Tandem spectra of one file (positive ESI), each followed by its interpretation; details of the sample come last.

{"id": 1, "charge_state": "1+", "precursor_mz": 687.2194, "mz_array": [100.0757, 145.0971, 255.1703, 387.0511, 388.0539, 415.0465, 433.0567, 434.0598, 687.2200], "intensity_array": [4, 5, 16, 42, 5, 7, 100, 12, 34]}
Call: Fragments with one fitting formula: 145.0971 C6H13N2O2+. Ranked ion formulas (unconfirmed): C24H39N4O19+ 0.48. It comes off at 5.3 min.

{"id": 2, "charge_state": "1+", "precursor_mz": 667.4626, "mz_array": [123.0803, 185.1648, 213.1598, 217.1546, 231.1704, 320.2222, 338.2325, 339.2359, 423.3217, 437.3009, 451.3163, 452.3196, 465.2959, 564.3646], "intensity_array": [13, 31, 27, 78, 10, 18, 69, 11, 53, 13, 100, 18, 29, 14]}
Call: Ranked ion formulas (unconfirmed): C35H63N4O8+ 0.31; C33H68N2O9P+ 0.14. It comes off at 7.3 min.

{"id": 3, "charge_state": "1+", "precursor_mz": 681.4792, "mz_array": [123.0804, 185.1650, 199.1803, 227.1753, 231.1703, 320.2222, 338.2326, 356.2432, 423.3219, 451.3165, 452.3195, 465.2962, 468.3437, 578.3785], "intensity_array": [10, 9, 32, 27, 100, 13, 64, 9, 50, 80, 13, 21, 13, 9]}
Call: Peaks explained: 451.3165 C25H43N2O5+, 338.2326 C19H32NO4+, 231.1703 C11H23N2O3+. Ion formula probably C36H65N4O8+. It comes off at 7.4 min.

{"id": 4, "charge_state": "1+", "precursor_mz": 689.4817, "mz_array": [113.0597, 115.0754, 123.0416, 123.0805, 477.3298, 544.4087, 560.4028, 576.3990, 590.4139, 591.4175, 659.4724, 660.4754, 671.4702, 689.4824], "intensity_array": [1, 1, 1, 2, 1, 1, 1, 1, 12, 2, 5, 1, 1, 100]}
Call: Precursor loses CH2O to 659.4724. Fragments with one fitting formula: 115.0754 C6H11O2+. It comes off at 7.5 min.

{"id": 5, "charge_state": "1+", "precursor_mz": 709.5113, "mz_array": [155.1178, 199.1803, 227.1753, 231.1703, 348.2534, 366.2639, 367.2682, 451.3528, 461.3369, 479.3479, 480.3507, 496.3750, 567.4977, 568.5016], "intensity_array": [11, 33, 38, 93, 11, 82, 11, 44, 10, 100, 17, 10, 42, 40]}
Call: Fragment formulas: 479.3479 C27H47N2O5+, 231.1703 C11H23N2O3+. Ion formula probably C38H69N4O8+. It comes off at 7.6 min.
Possible structures (probability): 0.15 CCCCCCCCCCCC1CC(=O)NC(CCC(=O)OC)C(=O)NC(CC(C)C)C(=O)NC(CC(C)C)C(=O)NC(CC(C)C)C(=O)O1 as [M+H]+; 0.04 C=C(CC(CCCC)C(=O)NC(C(=O)NC(C(=O)OC)C(C)C)C(C)C)CC(CCCC)C(=O)NC(C(=O)NC(C(=O)OC)C(C)C)C(C)C as [M+H]+; 0.03 Gageotetrin B, CCC(C)CCCCCCCC(O)CC(=O)NC(CCC(=O)OC)C(=O)NC(CC(C)C)C(=O)NC(CC(C)C)C(=O)NC(CC(C)C)C(=O)O as [M+H-H2O]+; 0.78 something else

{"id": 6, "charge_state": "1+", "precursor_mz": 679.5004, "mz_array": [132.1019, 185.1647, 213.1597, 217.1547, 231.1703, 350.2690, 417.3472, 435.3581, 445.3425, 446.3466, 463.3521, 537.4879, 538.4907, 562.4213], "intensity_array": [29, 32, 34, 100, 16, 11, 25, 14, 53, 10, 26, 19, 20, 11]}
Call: Ranked ion formulas (unconfirmed): C37H67N4O7+ 0.46. It comes off at 7.6 min.

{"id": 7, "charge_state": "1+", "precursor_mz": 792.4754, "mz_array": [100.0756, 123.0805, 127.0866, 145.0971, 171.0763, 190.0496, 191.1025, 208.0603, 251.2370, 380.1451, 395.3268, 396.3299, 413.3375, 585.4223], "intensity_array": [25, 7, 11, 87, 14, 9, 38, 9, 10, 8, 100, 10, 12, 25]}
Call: Fragments with one fitting formula: 171.0763 C7H11N2O3+, 145.0971 C6H13N2O2+. It comes off at 7.6 min.

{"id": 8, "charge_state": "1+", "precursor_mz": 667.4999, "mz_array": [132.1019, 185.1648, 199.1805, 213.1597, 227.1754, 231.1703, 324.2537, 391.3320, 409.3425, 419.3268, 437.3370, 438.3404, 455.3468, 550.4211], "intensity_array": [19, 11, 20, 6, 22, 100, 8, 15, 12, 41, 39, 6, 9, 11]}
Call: Ranked ion formulas (unconfirmed): C36H67N4O7+ 0.12. It comes off at 7.6 min.

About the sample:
Organism: Streptomyces sp.
Mass spectrometer: Q Exactive
Method: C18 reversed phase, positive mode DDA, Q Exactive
Material: culture extract
Medium: ISP-2 agar
Extract: methanol
Time: 14 days
Dataset: 100 actinobacteria strains in ISP-2 media
Keywords: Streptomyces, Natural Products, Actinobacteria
